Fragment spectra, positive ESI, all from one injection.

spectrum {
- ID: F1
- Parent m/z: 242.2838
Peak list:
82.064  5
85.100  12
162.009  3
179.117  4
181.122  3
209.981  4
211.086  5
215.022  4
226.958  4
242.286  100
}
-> Low-mass fragments fit 85.100 C6H13+. Observed at 4.5 min.

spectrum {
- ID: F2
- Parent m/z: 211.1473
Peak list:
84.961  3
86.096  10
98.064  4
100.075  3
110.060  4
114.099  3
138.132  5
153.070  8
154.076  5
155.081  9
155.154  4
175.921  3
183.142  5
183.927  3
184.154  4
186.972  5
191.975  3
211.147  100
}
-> No annotation. Observed at 13.0 min.

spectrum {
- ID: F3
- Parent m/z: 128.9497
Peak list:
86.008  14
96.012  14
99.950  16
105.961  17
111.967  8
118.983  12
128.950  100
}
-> Ion formula probably C2H3Cl2O2+. This scan alone may not settle the call. Observed at 10.4 min.

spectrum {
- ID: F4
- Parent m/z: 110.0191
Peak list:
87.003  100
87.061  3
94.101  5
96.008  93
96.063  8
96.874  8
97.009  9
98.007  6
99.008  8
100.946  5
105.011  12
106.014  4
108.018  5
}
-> Likely magnesium adduct ion: MgC2H7O2Na+. This scan alone may not settle the call. Observed at 10.6 min.

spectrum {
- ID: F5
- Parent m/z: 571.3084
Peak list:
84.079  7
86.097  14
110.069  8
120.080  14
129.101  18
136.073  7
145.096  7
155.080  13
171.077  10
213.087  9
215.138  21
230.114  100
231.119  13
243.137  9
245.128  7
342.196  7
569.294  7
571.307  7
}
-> Likely formula C25H42N6O9 ([M+H]+, ion C25H43N6O9+). This scan alone may not settle the call. Observed at 2.3 min.
Peak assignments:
  571.307 C25H43N6O9+ (precursor)
  342.196 C11H28N5O7+
  245.128 C14H17N2O2+
  243.137 C16H19O2+
  215.138 C10H19N2O3+
  171.077 C7H11N2O3+
  155.080 C7H11N2O2+
  145.096 C6H13N2O2+
  120.080 C8H10N+
  86.097 C5H12N+

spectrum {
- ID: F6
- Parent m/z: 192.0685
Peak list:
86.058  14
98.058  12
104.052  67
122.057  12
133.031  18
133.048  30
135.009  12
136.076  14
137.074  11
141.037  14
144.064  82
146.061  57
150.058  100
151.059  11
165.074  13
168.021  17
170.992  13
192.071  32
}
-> Likely formula C7H13NO3S ([M+H]+, ion C7H14NO3S+). Observed at 1.0 min.

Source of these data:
Organism listed for the study: Homo sapiens
MS platform: maXis
Sample: extract: SPE, 100% methanol elution; setting: anaerobic; method: C18 reverse phase, positive ESI, maXis Impact HD; material: culture supernatant; strain: Bifidobacterium longum subsp. longum 44B; medium: reinforced clostridial medium
Title: HMP cultures full set
